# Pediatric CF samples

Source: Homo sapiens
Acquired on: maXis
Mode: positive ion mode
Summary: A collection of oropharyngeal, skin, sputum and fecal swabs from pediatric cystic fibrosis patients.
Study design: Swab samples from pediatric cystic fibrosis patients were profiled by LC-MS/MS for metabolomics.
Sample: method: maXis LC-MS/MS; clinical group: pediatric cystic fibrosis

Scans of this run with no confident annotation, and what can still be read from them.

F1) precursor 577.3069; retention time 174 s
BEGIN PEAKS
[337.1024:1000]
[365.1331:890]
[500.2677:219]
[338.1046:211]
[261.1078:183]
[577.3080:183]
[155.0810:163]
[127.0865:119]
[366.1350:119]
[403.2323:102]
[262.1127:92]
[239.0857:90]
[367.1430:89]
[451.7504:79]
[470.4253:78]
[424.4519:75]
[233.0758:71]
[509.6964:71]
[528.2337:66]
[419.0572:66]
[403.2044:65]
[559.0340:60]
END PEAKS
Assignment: Low-mass fragments fit 155.0810 C7H11N2O2+, 127.0865 C6H11N2O+.

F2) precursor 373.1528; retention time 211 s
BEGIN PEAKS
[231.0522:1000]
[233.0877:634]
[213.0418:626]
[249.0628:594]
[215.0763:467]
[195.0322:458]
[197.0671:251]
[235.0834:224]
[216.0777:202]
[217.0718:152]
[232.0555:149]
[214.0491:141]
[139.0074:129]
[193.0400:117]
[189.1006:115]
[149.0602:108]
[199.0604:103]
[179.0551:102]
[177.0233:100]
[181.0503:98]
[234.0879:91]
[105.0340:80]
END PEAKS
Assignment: Likely metal adduct ion. This scan alone may not settle the call. (p = 0.68)

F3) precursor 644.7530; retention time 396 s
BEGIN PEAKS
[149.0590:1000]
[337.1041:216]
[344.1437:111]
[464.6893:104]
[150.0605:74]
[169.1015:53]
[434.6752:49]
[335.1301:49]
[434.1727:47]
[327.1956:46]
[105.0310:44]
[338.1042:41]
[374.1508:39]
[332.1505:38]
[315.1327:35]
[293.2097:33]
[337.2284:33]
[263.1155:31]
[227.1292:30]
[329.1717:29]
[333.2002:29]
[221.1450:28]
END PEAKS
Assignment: Mass differences fit C6H12O6 to 464.6893. Low-mass fragments fit 169.1015 C13H13+.

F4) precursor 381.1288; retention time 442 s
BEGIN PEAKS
[261.1086:1000] C13H18NaO4+
[145.1010:151] C11H13+
[354.1672:124]
[133.0948:106]
[149.0494:96]
[216.1387:95]
[277.2526:94]
[231.1287:93]
[261.2050:93]
[379.2412:93]
[277.2139:92]
[277.1862:91]
[263.1103:90]
[214.0897:88]
[151.0376:87] C8H7O3+
[246.1502:85]
[215.1880:77]
[223.0701:76]
[347.1340:73]
[89.0595:70] C4H9O2+
[173.0638:70]
[259.0974:70]
END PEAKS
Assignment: Tentative composition C20H22NaO6+. (p = 0.68)

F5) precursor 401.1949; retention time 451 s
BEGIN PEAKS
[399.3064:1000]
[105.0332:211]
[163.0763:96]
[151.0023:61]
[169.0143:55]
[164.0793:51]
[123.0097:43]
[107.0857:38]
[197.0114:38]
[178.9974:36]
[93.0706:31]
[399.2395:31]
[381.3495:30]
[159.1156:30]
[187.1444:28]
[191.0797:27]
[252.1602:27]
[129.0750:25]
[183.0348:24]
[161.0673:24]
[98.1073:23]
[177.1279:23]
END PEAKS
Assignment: Tentative composition C23H29O6+. Another ion of the same compound would help confirm this. Some main peaks are unassigned, so the spectrum may be mixed.

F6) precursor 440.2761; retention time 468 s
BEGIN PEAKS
[180.9888:1000] C4H6O6P+
[152.9950:287] C3H6O5P+
[162.9789:268] C4H4O5P+
[198.9990:133] C4H8O7P+
[134.9843:109] C3H4O4P+
[237.0514:42] C8H14O6P+
[181.9928:29]
[89.0598:22]
[133.0854:21]
END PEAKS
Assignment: Tentative composition C20H43NO7P+. (p = 0.55).
Structure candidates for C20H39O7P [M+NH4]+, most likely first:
  (1,4-dioctoxy-1,4-dioxobutan-2-yl)phosphonic acid, CCCCCCCCOC(=O)CC(C(=O)OCCCCCCCC)P(=O)(O)O 14%
  dibutyl 2-dibutoxyphosphorylbutanedioate, CCCCOC(=O)CC(C(=O)OCCCC)P(=O)(OCCCC)OCCCC 4%
  other 82%

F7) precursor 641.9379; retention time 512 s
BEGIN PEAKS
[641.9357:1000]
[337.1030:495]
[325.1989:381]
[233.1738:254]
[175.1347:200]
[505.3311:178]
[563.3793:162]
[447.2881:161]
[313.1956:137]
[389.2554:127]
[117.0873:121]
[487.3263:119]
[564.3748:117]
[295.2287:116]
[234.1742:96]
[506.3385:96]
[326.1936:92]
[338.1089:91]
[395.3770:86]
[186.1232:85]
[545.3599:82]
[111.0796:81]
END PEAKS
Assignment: No confident match or formula.

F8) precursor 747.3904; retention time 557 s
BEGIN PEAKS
[445.1830:1000]
[446.1884:238]
[747.3900:231] precursor
[417.1857:116] C21H30NaO7+
[184.0730:102] C9H12O4+•
[435.2000:55]
[447.1813:44] C18H32NaO11+
[325.0233:31]
[293.2080:24]
[743.4715:23]
[365.1367:20]
[387.2805:20]
[745.4939:20]
END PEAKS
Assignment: Tentative composition C38H60NaO13+. (p = 0.58)

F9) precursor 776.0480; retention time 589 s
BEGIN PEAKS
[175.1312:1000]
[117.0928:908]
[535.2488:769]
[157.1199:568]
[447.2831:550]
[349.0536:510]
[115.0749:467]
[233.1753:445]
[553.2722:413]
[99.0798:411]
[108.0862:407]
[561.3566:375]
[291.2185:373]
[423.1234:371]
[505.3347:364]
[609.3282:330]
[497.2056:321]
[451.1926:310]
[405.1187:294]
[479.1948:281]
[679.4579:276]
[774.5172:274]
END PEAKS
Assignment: No annotation.

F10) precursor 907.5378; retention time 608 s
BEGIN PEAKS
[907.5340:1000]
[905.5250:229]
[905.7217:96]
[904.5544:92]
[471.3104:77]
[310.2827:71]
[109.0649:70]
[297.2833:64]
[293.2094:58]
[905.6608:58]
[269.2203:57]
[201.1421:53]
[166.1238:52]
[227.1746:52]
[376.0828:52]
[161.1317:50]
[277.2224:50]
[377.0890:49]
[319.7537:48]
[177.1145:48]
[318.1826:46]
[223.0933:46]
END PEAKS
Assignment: Low-mass fragments fit 161.1317 C12H17+, 109.0649 C7H9O+.

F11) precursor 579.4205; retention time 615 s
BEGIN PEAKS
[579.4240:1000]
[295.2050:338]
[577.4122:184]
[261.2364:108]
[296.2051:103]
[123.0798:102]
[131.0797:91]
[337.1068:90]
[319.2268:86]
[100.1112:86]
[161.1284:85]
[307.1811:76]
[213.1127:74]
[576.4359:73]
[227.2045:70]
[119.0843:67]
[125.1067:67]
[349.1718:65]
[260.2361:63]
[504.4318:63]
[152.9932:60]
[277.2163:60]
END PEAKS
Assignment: Low-mass fragments fit 125.1067 C7H13N2+, 100.1112 C6H14N+.

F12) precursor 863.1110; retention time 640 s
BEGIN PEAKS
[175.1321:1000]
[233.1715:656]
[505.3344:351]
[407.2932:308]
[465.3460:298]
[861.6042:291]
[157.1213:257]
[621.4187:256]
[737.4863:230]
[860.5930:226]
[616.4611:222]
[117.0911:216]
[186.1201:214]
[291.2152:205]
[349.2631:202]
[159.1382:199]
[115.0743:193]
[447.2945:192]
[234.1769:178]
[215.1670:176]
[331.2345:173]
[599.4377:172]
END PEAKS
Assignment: Low-mass fragments fit 159.1382 C9H19O2+, 117.0911 C6H13O2+.

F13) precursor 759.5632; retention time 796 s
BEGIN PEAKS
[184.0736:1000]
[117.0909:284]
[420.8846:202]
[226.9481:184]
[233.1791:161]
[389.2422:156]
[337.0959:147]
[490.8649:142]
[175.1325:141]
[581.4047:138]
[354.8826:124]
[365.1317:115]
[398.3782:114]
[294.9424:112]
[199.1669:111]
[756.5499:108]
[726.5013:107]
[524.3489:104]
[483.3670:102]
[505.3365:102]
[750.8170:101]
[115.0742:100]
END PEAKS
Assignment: Tentative composition C41H80N2O8P+.
